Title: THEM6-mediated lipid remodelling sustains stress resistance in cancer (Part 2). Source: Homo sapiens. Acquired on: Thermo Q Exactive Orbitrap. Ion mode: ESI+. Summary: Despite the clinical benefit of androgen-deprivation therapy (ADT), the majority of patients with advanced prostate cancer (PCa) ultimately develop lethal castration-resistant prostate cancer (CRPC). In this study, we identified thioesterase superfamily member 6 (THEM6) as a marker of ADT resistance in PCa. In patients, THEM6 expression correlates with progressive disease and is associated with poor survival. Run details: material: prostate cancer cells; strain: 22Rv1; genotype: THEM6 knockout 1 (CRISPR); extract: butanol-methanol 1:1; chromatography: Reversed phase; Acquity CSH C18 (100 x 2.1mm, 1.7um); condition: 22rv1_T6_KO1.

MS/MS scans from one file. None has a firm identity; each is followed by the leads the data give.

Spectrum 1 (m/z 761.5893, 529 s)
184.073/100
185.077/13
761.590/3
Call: Probably PC 34:1, C42H82NO8P, as [M+H]+. The selected precursor is its M+1 isotope peak. (p = 0.86)

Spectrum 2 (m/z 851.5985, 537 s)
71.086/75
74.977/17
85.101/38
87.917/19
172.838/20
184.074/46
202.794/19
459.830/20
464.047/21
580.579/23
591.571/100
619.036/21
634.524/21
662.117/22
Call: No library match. No confident formula. Low-mass fragments fit 85.101 C6H13+, 71.086 C5H11+.

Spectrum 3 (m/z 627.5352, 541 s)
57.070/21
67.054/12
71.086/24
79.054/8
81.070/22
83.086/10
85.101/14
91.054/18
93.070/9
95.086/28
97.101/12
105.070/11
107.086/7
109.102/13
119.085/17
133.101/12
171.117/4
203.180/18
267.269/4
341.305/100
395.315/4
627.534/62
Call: Best ion formula, uncertain: C41H71O4+.
Fragment ions: 57.070 = C4H9+ | 67.054 = C5H7+ | 71.086 = C5H11+ | 79.054 = C6H7+ | 81.070 = C6H9+ | 83.086 = C6H11+ | 85.101 = C6H13+ | 91.054 = C7H7+ | 93.070 = C7H9+ | 95.086 = C7H11+ | 97.101 = C7H13+ | 105.070 = C8H9+ | 107.086 = C8H11+ | 109.102 = C8H13+ | 119.085 = C9H11+ | 133.101 = C10H13+ | 171.117 = C13H15+ | 203.180 = C15H23+ | 341.305 = C21H41O3+ | 395.315 = C24H43O4+ | 627.534 = C41H71O4+ (precursor)

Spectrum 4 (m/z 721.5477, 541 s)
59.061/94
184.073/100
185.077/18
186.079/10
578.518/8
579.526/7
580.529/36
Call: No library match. Tentative formulas, best first: C38H78N2O8P+ 0.19. Precursor loses C2H8NO4P to 580.529. Low-mass fragments fit 59.061 C2H7N2+.

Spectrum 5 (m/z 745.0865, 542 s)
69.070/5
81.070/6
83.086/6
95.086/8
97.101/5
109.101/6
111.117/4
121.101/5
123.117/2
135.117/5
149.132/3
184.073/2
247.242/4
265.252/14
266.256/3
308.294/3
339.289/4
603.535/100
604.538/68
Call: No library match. No confident formula. Low-mass fragments fit 135.117 C10H15+, 121.101 C9H13+, 109.101 C8H13+, 97.101 C7H13+, 95.086 C7H11+, 83.086 C6H11+, 81.070 C6H9+.

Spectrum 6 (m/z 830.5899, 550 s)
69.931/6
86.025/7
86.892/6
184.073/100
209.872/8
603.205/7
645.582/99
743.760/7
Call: Best ion formula, uncertain: C43H86NNaO10P+. This ion alone may not settle the call. (p = 0.89)

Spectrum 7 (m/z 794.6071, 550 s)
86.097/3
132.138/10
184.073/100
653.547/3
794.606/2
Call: Likely formula C46H84NO7P ([M+H]+, ion C46H85NO7P+). (p = 0.97).
Fragment ions: 132.138 = C7H18NO+ | 184.073 = C5H15NO4P+ | 794.606 = C46H85NO7P+ (precursor)

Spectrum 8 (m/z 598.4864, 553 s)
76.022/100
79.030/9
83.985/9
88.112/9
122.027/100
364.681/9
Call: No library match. Tentative formulas, best first: C35H68NO4S+ 0.79. If C35H68NO4S+: fragments: 122.027 C3H8NO2S+, 88.112 C5H14N+, 76.022 C2H6NS+.

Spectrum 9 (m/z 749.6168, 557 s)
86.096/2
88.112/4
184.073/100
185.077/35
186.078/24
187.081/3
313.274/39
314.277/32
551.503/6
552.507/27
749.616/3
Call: Tentatively the lipid PC O-33:1 (C41H82NO7P, [M+NH4]+). This ion alone may not settle the call. (p = 0.55).
Fragment ions: 184.073 = C5H15NO4P+ | 313.274 = C19H37O3+ | 551.503 = C35H67O4+ | 749.616 = C41H86N2O7P+ (precursor)

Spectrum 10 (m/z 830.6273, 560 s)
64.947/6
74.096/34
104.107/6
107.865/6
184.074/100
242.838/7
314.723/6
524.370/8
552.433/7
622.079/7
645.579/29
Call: Best ion formula, uncertain: C46H89NO9P+. (p = 0.79).
Fragment ions: 74.096 = C4H12N+ | 104.107 = C5H14NO+ | 184.074 = C5H15NO4P+ | 524.370 = C26H55NO7P+ | 645.579 = C42H77O4+

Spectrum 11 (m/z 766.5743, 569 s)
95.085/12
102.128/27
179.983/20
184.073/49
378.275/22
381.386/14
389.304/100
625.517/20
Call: Best ion formula, uncertain: C44H81NO7P+. (p = 0.86).
Fragment ions: 95.085 = C7H11+ | 102.128 = C6H16N+ | 184.073 = C5H15NO4P+ | 378.275 = C19H41NO4P+ | 389.304 = C25H41O3+

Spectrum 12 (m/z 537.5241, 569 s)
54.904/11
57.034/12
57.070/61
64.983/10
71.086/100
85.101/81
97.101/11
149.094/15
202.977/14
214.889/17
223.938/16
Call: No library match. Tentative formulas, best first: C35H69O3+ 0.77. Top candidate: [M+H]+ of C35H68O3. If C35H69O3+: assigned ions: 97.101 C7H13+, 85.101 C6H13+, 71.086 C5H11+, 57.070 C4H9+, 57.034 C3H5O+.

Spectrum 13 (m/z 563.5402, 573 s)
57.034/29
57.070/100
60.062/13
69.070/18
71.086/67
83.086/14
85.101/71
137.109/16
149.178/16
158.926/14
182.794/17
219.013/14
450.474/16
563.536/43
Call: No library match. Tentative formulas, best first: C37H71O3+ 0.72. Top candidate: [M+H]+ of C37H70O3. If C37H71O3+: fragments: 85.101 C6H13+, 83.086 C6H11+, 71.086 C5H11+, 69.070 C5H9+, 57.070 C4H9+, 57.034 C3H5O+.

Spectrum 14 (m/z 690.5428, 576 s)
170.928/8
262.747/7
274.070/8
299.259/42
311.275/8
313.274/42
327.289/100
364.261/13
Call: Tentatively the lipid PE O-33:1 (C38H76NO7P, [M+H]+). (p = 0.54).
Fragment ions: 299.259 = C18H35O3+ | 311.275 = C23H35+ | 313.274 = C19H37O3+ | 327.289 = C20H39O3+ | 364.261 = C18H39NO4P+

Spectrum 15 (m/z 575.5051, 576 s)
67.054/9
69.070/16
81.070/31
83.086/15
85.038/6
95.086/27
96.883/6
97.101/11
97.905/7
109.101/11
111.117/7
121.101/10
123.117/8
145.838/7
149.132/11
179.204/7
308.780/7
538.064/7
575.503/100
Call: Likely formula C37H68O5 ([M+H-H2O]+, ion C37H67O4+). (p = 0.71).
Fragment ions: 67.054 = C5H7+ | 69.070 = C5H9+ | 81.070 = C6H9+ | 83.086 = C6H11+ | 95.086 = C7H11+ | 97.101 = C7H13+ | 109.101 = C8H13+ | 111.117 = C8H15+ | 121.101 = C9H13+ | 123.117 = C9H15+ | 149.132 = C11H17+ | 575.503 = C37H67O4+ (precursor)

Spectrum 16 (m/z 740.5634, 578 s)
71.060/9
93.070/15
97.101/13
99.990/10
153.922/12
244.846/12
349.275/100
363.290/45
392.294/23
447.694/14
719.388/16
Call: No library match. Tentative formulas, best first: C49H74NO4+ 0.12. Low-mass fragments fit 97.101 C7H13+, 93.070 C7H9+.

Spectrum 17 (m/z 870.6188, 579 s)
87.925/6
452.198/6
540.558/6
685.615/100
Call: Best ion formula, uncertain: C48H89NO10P+. This scan alone may not settle the call. (p = 0.76).
Fragment ions: 452.198 = C26H31NO4P+ | 685.615 = C45H81O4+

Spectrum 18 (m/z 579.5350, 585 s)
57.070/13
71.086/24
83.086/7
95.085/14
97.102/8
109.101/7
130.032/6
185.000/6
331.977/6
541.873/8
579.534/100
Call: Best ion formula, uncertain: C37H71O4+. (p = 0.55).
Fragment ions: 57.070 = C4H9+ | 71.086 = C5H11+ | 83.086 = C6H11+ | 95.085 = C7H11+ | 97.102 = C7H13+ | 109.101 = C8H13+ | 579.534 = C37H71O4+ (precursor)

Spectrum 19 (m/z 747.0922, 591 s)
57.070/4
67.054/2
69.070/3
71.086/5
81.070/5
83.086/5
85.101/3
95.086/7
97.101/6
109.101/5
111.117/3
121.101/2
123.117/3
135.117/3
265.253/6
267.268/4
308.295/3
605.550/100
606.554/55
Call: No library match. No confident formula. Low-mass fragments fit 109.101 C8H13+, 97.101 C7H13+, 95.086 C7H11+.

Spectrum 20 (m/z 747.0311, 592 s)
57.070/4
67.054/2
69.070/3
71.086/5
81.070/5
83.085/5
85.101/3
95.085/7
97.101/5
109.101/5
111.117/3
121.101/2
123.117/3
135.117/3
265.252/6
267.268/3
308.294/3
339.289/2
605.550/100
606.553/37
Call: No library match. No confident formula. Low-mass fragments fit 97.101 C7H13+, 95.085 C7H11+, 81.070 C6H9+.

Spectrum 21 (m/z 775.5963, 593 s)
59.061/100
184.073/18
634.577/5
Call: Probably PC 34:2, C42H80NO8P, as [M+NH4]+. (p = 0.81).
Fragment ions: 59.061 = C2H7N2+ | 184.073 = C5H15NO4P+ | 634.577 = C40H76NO4+

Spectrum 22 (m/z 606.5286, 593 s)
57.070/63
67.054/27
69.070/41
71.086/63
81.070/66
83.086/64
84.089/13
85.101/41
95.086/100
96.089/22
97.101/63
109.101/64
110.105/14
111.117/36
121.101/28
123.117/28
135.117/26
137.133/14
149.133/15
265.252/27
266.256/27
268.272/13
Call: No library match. Tentative formulas, best first: C34H72NO7+ 0.38; C38H72NO2S+ 0.13. Low-mass fragments fit 149.133 C11H17+, 137.133 C10H17+, 135.117 C10H15+, 123.117 C9H15+, 121.101 C9H13+, 111.117 C8H15+, 109.101 C8H13+, 97.101 C7H13+, 95.086 C7H11+, 85.101 C6H13+, 83.086 C6H11+, 81.070 C6H9+, 71.086 C5H11+, 69.070 C5H9+, 67.054 C5H7+, 57.070 C4H9+.
